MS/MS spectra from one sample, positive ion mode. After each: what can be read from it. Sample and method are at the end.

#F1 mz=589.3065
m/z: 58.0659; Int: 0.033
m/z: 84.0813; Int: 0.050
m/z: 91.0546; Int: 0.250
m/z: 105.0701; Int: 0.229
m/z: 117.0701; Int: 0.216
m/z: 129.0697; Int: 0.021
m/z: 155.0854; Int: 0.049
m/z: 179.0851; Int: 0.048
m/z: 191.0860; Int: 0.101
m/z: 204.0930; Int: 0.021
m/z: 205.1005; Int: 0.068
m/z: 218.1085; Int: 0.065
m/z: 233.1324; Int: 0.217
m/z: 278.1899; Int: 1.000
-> Tentative formulas, best first: C38H41N2O4+ 0.22. Low-mass fragments fit 117.0701 C9H9+, 105.0701 C8H9+, 91.0546 C7H7+. Possible markers: 91.0546 (benzyl or tropylium). tR 272 s.

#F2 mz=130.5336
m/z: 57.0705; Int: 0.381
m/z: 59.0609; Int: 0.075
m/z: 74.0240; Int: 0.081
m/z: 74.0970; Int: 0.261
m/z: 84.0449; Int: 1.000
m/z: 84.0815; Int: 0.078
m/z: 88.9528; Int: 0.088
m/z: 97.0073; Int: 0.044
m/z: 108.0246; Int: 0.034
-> No annotation. tR 458 s.

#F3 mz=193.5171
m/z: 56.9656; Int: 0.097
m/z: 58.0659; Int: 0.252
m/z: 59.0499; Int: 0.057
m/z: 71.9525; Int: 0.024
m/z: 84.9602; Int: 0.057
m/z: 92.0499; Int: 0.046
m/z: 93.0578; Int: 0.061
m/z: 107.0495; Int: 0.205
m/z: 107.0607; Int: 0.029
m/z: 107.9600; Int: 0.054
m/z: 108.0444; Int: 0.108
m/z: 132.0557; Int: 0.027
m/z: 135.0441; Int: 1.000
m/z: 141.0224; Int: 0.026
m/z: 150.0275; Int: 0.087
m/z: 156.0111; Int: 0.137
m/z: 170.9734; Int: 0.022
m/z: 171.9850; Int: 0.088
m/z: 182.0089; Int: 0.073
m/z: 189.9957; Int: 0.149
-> Not annotated. tR 154 s.

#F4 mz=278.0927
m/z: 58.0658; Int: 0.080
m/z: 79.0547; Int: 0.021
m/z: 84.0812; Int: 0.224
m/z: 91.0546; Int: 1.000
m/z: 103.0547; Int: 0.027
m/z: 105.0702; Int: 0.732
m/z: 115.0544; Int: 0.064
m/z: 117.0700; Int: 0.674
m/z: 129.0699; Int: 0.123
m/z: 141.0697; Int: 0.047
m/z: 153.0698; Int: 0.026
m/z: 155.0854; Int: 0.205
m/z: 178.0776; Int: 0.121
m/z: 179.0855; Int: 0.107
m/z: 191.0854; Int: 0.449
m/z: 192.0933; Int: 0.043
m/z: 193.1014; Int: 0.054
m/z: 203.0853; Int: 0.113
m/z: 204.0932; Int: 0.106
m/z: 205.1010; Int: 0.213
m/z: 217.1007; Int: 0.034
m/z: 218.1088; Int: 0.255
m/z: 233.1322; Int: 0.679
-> Mass differences fit C2H2O3 to 204.0932. Low-mass fragments fit 155.0854 C12H11+, 129.0699 C10H9+, 117.0700 C9H9+, 115.0544 C9H7+, 105.0702 C8H9+, 91.0546 C7H7+, 84.0812 C5H10N+, 58.0658 C3H8N+. Possible markers: 91.0546 (benzyl or tropylium), 84.0812 (lysine or pipecolate immonium). tR 271 s.

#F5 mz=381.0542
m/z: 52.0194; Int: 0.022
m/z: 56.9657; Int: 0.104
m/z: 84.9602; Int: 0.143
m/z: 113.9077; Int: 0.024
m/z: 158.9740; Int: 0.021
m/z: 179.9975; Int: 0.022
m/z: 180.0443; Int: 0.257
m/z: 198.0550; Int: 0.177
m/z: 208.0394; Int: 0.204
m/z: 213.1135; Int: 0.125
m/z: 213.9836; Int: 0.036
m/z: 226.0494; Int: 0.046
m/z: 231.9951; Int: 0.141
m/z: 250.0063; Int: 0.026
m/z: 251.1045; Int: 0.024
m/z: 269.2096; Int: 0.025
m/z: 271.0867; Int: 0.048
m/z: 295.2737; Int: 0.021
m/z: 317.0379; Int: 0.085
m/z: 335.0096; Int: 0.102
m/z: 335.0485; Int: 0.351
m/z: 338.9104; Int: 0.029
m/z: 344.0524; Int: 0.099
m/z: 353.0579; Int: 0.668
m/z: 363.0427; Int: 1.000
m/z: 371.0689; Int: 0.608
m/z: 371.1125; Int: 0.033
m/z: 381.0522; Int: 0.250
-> Best ion formula, uncertain: C19H13N2O5S+. Confidence 0.52. tR 145 s.
Fragment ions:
  198.0550 C12H8NO2+
  226.0494 C13H8NO3+
  271.0867 C18H11N2O+
  335.0485 C18H11N2O3S+ (CH2O2 lost)
  363.0427 C19H11N2O4S+ (H2O lost)
  381.0522 C19H13N2O5S+ (precursor)

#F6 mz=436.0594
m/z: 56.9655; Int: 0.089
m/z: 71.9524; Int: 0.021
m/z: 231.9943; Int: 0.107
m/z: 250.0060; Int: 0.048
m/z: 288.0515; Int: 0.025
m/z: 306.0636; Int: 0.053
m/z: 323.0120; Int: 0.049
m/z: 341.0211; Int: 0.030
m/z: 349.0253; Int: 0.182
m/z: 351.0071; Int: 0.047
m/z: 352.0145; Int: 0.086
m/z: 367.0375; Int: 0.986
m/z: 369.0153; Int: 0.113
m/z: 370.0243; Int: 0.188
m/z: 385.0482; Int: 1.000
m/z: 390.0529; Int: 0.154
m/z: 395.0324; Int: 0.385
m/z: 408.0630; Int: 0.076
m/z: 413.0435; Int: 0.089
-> Tentative formulas, best first: C12H22NO12S2+ 0.20. tR 229 s.

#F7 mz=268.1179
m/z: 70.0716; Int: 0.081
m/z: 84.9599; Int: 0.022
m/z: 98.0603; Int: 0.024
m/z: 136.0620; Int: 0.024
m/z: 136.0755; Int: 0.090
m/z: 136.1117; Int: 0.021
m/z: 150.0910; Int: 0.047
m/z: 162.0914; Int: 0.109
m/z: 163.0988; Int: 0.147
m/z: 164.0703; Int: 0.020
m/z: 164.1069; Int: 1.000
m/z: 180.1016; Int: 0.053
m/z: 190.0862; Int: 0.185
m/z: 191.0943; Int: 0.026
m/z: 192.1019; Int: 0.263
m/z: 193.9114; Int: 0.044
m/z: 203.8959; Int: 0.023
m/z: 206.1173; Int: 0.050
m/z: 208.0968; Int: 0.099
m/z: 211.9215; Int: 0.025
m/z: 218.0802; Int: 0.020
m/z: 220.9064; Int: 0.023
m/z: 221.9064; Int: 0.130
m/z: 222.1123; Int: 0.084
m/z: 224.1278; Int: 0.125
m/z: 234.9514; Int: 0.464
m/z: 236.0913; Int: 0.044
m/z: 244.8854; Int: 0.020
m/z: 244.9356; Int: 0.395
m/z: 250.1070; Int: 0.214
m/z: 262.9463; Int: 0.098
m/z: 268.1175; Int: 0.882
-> Likely formula C13H17NO5 ([M+H]+, ion C13H18NO5+). Confidence 0.82. tR 20 s.
Fragment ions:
  136.0755 C8H10NO+
  150.0910 C9H12NO+
  162.0914 C10H12NO+
  163.0988 C10H13NO+•
  164.1069 C10H14NO+
  180.1016 C10H14NO2+ (C3H4O3 lost)
  190.0862 C11H12NO2+ (C2H6O3 lost)
  192.1019 C11H14NO2+ (C2H4O3 lost)
  206.1173 C12H16NO2+ (CH2O3 lost)
  208.0968 C11H14NO3+ (C2H4O2 lost)
  222.1123 C12H16NO3+ (CH2O2 lost)
  224.1278 C12H18NO3+ (CO2 lost)
  236.0913 C12H14NO4+ (CH4O lost)
  250.1070 C13H16NO4+ (H2O lost)
  268.1175 C13H18NO5+ (precursor)

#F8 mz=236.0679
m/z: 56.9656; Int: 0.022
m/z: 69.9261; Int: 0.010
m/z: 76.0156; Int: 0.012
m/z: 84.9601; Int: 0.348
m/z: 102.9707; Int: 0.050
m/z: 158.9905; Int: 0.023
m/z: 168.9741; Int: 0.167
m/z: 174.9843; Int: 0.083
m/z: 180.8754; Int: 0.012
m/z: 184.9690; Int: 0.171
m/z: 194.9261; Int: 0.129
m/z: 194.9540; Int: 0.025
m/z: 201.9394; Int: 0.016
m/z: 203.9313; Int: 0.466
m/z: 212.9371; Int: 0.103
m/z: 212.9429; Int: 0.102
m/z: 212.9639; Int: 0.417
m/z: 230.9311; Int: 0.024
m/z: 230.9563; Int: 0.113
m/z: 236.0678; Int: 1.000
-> Best ion formula, uncertain: C13H11NNaO2+. Another ion of the same compound would help confirm this. Much of the strong signal is not assigned to this ion. tR 44 s.

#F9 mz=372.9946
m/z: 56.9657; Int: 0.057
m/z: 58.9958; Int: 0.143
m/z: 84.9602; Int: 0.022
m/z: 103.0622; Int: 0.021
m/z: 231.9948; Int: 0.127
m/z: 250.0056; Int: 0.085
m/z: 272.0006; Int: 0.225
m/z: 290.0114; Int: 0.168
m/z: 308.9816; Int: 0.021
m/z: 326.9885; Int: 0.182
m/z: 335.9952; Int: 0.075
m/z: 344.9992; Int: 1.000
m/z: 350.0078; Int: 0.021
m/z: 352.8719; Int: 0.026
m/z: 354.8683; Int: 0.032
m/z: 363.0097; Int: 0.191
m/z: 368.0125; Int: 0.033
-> Tentative formulas, best first: C16H9N2O5S2+ 0.34. Mass differences fit CO to 344.9992, CH2O2 to 326.9885. tR 153 s.

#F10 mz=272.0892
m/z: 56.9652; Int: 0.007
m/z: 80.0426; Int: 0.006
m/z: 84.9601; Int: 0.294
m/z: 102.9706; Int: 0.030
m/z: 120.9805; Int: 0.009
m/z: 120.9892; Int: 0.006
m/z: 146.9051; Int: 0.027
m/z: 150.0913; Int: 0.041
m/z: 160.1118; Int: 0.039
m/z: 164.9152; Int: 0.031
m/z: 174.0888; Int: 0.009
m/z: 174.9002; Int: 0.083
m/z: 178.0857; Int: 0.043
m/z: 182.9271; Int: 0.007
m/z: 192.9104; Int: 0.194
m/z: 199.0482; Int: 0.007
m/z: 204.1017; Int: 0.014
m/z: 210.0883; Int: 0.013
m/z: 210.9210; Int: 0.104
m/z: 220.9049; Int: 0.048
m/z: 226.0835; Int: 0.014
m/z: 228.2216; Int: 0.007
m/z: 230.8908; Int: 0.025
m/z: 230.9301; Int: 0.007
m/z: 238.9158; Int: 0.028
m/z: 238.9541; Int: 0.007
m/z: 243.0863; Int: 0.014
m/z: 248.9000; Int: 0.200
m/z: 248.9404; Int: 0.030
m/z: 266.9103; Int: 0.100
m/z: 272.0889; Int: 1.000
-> Reads as inorganic or metal-containing ion. Confidence 0.80. tR 38 s.

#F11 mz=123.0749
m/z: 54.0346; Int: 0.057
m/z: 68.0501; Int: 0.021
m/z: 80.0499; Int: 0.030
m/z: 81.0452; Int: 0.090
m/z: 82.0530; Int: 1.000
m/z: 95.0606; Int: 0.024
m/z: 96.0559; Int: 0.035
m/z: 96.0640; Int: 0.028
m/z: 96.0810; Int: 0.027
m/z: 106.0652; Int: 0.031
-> No annotation. tR 621 s.

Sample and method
Mass spectrometer: Q Exactive Plus
Run type: standard
Method: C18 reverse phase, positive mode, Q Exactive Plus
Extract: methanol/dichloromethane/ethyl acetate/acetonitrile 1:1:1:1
Study: Universtiy of Oklahoma USA soils 2019
MassIVE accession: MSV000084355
